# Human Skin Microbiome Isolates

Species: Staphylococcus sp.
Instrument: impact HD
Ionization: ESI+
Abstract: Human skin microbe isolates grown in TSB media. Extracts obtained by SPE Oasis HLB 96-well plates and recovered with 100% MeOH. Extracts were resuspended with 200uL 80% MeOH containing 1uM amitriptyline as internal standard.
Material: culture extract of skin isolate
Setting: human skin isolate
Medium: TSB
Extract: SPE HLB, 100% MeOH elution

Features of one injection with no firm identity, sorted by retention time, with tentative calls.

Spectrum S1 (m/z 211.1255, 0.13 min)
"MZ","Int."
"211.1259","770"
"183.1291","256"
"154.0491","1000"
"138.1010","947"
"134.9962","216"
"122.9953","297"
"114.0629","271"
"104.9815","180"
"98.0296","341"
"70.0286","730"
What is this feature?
Neutral losses: CO to 183.1291. Formula: undetermined. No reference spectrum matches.

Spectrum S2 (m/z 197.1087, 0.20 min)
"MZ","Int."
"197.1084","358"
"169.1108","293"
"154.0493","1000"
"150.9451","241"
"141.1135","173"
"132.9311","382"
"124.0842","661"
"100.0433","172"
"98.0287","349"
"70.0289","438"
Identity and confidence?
Formula: undetermined. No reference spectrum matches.

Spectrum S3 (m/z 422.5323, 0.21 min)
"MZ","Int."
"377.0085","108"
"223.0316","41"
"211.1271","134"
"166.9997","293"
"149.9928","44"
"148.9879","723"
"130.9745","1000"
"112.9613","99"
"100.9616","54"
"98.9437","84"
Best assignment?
Likely inorganic or metal-containing ion. (p = 0.80)

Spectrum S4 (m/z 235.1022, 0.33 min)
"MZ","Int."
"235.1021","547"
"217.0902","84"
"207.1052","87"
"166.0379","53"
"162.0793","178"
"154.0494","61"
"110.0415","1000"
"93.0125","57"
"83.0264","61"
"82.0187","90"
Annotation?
Formula: undetermined. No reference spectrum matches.

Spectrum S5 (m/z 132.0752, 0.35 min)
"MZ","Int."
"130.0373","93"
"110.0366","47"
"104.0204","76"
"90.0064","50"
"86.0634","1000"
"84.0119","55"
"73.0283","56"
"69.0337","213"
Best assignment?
Small ions: 73.0283 C3H5O2+. Formula: undetermined. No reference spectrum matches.

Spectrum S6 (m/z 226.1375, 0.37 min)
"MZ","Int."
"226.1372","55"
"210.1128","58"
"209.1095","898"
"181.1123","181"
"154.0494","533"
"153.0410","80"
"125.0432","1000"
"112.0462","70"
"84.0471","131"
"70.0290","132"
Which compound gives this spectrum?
Neutral losses: NH3 to 209.1095. Formula: undetermined. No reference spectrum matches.

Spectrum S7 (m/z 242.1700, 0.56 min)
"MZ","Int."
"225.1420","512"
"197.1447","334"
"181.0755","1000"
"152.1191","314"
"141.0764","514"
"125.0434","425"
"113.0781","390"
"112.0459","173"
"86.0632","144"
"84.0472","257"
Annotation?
Neutral losses: NH3 to 225.1420. Formula: undetermined. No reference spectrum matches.

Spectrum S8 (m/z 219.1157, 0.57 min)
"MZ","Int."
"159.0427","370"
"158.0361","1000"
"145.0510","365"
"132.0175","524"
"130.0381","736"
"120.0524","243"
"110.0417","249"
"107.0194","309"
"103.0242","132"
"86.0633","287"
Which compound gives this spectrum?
Formula: undetermined. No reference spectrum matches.
